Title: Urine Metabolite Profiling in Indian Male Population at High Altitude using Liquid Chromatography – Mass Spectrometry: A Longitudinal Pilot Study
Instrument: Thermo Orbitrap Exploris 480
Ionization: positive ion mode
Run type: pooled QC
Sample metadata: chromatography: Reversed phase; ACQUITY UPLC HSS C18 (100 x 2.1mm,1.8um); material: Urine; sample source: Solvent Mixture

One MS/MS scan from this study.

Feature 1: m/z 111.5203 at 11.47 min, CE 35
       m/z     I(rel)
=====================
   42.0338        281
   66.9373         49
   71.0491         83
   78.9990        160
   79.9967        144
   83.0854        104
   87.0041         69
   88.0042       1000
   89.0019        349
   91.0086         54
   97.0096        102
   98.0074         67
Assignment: Unassigned. The spectrum may be mixed.
